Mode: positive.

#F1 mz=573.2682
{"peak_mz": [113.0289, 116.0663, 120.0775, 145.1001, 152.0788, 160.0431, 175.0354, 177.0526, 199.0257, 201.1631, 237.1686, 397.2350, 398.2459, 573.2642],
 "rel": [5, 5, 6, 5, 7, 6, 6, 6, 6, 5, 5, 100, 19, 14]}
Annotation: Composition C29H42NaO10+; not identified further. A better scan would help confirm this. (p = 0.92). Retention time: 5.7 min.
Peak formulas, by exact mass: 145.1001 C11H13+; 175.0354 C8H8NaO3+; 177.0526 C8H10NaO3+; 201.1631 C15H21+; 237.1686 C11H25O5+; 397.2350 C23H34NaO4+; 573.2642 C29H42NaO10+ precursor

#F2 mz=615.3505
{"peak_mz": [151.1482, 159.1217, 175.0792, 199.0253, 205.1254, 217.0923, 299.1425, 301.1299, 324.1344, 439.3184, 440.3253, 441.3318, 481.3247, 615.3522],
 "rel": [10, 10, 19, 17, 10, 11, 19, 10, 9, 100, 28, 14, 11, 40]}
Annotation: Ion formula probably C33H52NaO9+. A better scan would help confirm this. (p = 0.77). Retention time: 5.8 min.
Peak formulas, by exact mass: 151.1482 C11H19+; 299.1425 C22H19O+; 439.3184 C27H44NaO3+; 440.3253 C27H45NaO3+•; 441.3318 C27H46NaO3+; 615.3522 C33H52NaO9+ precursor

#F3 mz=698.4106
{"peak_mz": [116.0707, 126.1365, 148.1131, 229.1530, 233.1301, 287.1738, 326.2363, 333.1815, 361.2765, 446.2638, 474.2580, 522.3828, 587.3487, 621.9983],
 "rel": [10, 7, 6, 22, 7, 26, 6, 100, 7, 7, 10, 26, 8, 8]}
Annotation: Fragments with one fitting formula: 116.0707 C5H10NO2+. Retention time: 5.9 min.

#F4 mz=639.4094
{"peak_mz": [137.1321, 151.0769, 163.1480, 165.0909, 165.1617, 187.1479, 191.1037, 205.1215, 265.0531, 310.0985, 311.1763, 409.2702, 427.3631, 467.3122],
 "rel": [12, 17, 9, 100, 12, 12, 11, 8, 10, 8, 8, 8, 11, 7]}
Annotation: Composition C35H59O10+; not identified further. A better scan would help confirm this. (p = 0.92). Retention time: 6.1 min.
Peak formulas, by exact mass: 137.1321 C10H17+; 163.1480 C12H19+; 165.0909 C10H13O2+; 187.1479 C14H19+; 205.1215 C13H17O2+

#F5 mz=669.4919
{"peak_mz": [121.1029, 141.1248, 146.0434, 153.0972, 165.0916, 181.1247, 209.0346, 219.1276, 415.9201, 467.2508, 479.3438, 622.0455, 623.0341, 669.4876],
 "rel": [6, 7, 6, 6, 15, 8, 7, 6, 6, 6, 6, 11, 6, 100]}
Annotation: Ion formula probably C36H70NaO9+. This ion alone may not settle the call. Retention time: 6.2 min.

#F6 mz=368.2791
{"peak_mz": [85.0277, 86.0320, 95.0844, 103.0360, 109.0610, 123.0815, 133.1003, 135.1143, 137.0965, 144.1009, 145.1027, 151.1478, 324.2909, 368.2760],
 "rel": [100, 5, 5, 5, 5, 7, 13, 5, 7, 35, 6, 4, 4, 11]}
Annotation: Composition C21H38NO4+; not identified further. A better scan would help confirm this. (p = 0.97). Retention time: 6.3 min.
Peak formulas, by exact mass: 85.0277 C4H5O2+; 95.0844 C7H11+; 133.1003 C10H13+; 137.0965 C9H13O+; 144.1009 C7H14NO2+; 368.2760 C21H38NO4+ precursor

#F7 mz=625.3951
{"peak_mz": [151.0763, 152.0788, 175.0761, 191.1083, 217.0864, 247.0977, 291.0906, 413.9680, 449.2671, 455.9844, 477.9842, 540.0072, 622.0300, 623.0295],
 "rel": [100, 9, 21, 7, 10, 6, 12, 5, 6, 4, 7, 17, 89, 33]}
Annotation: Ion formula probably C34H57O10+. This ion alone may not settle the call. Some main peaks are unassigned, so the spectrum may be mixed. Retention time: 6.5 min.

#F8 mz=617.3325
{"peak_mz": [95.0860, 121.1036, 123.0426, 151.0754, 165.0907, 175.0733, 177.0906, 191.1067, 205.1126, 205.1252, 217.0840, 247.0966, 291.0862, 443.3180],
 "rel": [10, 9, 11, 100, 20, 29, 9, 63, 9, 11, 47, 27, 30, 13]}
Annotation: Ion formula probably C34H49O10+. This ion alone may not settle the call. (p = 0.56). Retention time: 6.6 min.
Peak formulas, by exact mass: 95.0860 C7H11+; 151.0754 C9H11O2+; 165.0907 C10H13O2+; 177.0906 C11H13O2+; 191.1067 C12H15O2+; 247.0966 C14H15O4+; 291.0862 C15H15O6+

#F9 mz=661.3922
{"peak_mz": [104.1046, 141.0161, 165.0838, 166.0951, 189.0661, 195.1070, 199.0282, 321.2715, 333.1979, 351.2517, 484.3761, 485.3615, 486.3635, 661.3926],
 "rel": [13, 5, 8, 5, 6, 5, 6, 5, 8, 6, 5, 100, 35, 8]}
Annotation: Ion formula probably C35H58NaO10+. A better scan would help confirm this. (p = 0.78). Retention time: 6.7 min.
Peak formulas, by exact mass: 141.0161 C4H6NaO4+; 351.2517 C21H35O4+; 485.3615 C31H49O4+; 661.3926 C35H58NaO10+ precursor

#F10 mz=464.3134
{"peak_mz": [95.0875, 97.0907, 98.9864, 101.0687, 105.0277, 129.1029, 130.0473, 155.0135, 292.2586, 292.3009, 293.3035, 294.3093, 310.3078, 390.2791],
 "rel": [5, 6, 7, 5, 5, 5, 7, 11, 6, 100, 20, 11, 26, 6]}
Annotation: Composition C23H47NO6P+; not identified further. A better scan would help confirm this. Retention time: 6.9 min.

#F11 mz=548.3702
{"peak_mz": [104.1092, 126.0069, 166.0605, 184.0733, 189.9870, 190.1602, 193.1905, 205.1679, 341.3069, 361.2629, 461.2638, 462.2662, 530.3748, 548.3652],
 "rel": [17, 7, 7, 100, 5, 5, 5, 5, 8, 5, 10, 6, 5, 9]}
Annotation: A weak lead: LPC 20:2, C28H54NO7P, [M+H]+. (p = 0.57). Retention time: 7.0 min.
Peak formulas, by exact mass: 184.0733 C5H15NO4P+; 548.3652 C28H55NO7P+ precursor

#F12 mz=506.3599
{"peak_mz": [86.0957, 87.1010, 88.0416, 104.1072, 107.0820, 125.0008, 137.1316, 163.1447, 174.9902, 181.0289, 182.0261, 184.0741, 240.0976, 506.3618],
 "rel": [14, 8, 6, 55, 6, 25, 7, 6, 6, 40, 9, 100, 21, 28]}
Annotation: Composition C26H53NO6P+; not identified further. A better scan would help confirm this. Retention time: 7.1 min.

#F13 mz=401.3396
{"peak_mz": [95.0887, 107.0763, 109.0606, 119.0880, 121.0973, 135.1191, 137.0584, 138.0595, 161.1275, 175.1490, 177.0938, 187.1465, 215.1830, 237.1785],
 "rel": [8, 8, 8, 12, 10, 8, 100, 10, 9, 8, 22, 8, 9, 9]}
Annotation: Ion formula probably C27H45O2+. A better scan would help confirm this. Retention time: 7.1 min.

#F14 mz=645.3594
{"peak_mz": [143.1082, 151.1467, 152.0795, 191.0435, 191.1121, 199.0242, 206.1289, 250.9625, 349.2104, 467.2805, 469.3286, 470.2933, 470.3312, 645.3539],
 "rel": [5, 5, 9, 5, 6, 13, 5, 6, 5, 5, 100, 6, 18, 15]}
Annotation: Ion formula probably C34H54NaO10+. (p = 0.56). Retention time: 7.2 min.
Peak formulas, by exact mass: 199.0242 C8H7O6+; 469.3286 C28H46NaO4+; 645.3539 C34H54NaO10+ precursor

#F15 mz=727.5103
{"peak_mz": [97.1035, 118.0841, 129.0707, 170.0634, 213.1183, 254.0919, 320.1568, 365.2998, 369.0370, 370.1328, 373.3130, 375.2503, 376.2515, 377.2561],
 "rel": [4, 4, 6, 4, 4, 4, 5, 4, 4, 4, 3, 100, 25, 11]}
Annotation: Ion formula probably C42H72NaO8+. (p = 0.86). Retention time: 7.3 min.
Peak formulas, by exact mass: 375.2503 C21H36NaO4+

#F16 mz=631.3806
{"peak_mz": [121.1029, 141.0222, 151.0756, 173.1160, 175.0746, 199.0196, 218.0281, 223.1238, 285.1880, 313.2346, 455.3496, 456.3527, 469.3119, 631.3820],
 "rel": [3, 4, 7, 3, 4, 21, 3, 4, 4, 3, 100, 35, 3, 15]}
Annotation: Likely formula C34H56O9 ([M+Na]+, ion C34H56NaO9+). (p = 0.82). Retention time: 7.3 min.
Peak formulas, by exact mass: 151.0756 C9H11O2+; 455.3496 C28H48NaO3+; 631.3820 C34H56NaO9+ precursor

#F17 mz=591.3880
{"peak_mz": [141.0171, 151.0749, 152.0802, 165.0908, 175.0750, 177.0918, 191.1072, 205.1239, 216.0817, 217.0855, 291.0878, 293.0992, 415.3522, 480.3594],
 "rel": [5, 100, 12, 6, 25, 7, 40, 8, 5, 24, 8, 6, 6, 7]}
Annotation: Ion formula probably C34H55O8+. A better scan would help confirm this. (p = 0.69). Retention time: 7.3 min.
Peak formulas, by exact mass: 141.0171 C6H5O4+; 151.0749 C9H11O2+; 165.0908 C10H13O2+; 175.0750 C11H11O2+; 191.1072 C12H15O2+; 217.0855 C13H13O3+

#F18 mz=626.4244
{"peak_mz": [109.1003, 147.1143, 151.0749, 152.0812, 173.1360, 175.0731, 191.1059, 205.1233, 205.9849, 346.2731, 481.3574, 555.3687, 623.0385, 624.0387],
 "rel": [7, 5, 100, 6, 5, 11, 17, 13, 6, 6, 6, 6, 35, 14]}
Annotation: Ion formula probably C34H60NO9+. A better scan would help confirm this. (p = 0.79). Retention time: 7.3 min.
Peak formulas, by exact mass: 109.1003 C8H13+; 151.0749 C9H11O2+; 191.1059 C12H15O2+; 346.2731 C22H36NO2+; 555.3687 C34H51O6+

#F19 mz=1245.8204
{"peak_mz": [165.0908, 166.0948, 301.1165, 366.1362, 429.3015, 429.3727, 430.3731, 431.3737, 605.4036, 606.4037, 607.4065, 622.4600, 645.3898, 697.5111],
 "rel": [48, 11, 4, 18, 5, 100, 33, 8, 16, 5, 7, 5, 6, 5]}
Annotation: Likely formula C35H58O9 ([2M+H]+, ion C70H117O18+). This ion alone may not settle the call. (p = 0.85). Retention time: 7.5 min.
Peak formulas, by exact mass: 165.0908 C10H13O2+; 429.3727 C29H49O2+

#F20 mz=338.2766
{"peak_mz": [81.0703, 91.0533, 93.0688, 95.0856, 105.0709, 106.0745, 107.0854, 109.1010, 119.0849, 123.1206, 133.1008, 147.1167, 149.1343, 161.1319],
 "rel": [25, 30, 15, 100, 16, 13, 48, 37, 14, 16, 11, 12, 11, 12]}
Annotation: Fragments with one fitting formula: 133.1008 C10H13+, 119.0849 C9H11+, 109.1010 C8H13+, 107.0854 C8H11+, 95.0856 C7H11+. Retention time: 7.7 min.

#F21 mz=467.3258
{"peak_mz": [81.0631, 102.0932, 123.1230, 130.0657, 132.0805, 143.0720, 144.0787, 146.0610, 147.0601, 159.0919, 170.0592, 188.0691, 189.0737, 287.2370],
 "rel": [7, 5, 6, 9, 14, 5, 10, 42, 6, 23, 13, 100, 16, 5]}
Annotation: Composition C29H43N2O3+; not identified further. A better scan would help confirm this. Retention time: 8.0 min.

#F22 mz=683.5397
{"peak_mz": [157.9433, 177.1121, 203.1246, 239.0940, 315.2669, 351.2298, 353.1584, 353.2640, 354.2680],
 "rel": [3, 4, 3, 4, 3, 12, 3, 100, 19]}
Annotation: Composition C38H76NaO8+; not identified further. Retention time: 8.1 min.

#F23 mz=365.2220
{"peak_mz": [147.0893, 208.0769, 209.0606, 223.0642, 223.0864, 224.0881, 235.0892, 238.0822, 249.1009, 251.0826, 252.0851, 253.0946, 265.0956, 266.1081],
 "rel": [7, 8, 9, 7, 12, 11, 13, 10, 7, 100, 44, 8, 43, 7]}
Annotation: Composition C23H29N2O2+; not identified further. A better scan would help confirm this. Retention time: 8.8 min.

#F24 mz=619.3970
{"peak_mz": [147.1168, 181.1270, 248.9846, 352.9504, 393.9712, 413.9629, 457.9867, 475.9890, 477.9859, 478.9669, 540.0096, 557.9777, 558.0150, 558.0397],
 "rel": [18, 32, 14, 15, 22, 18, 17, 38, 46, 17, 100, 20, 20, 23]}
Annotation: Ion formula probably C39H55O6+. This spectrum alone may not be enough to confirm it. Some main peaks are unassigned, so the spectrum may be mixed. Retention time: 9.2 min.

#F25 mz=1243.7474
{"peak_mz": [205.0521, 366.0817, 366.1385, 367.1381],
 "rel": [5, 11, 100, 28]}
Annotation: Ion formula probably C60H111N2O24+. A better scan would help confirm this. (p = 0.69). Retention time: 9.4 min.
Peak formulas, by exact mass: 366.0817 C16H16NO9+; 366.1385 C14H24NO10+; 367.1381 C18H23O8+
Candidates for C60H110N2O24 [M+H]+, with the chance of each: GA1 t18:0/16:1, CCCCCCCCCC=CCCCCC(=O)NC(COC1OC(CO)C(OC2OC(CO)C(OC3OC(CO)C(O)C(OC4OC(CO)C(O)C(O)C4O)C3NC(C)=O)C(O)C2O)C(O)C1O)C(O)C(O)CCCCCCCCCCCCCC 0.11; Gb4Cer t18:0/16:1, CCCCCCC=CCCCCCCCC(=O)NC(COC1OC(CO)C(OC2OC(CO)C(OC3OC(CO)C(O)C(OC4OC(CO)C(O)C(O)C4NC(C)=O)C3O)C(O)C2O)C(O)C1O)C(O)C(O)CCCCCCCCCCCCCC 0.07; iGb4Cer t18:0/16:1, CCCCCCC=CCCCCCCCC(=O)NC(COC1OC(CO)C(OC2OC(CO)C(O)C(OC3OC(CO)C(O)C(OC4OC(CO)C(O)C(O)C4NC(C)=O)C3O)C2O)C(O)C1O)C(O)C(O)CCCCCCCCCCCCCC 0.03; something else 0.79

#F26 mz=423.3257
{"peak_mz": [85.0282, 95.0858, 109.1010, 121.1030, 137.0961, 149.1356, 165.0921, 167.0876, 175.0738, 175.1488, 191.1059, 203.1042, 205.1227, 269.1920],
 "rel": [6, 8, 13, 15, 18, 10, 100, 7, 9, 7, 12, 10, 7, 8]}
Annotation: Composition C29H43O2+; not identified further. A better scan would help confirm this. Retention time: 9.8 min.

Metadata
Source: Mus musculus
MS platform: maXis
Preparation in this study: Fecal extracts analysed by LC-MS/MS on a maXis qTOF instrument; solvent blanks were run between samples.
Method: maXis qTOF, LC-MS/MS
Time: week 1
Material: feces
Treatment: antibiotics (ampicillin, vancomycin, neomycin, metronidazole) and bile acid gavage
Project: Antibiotic Mice Gavage Fecal Longitudinal Study
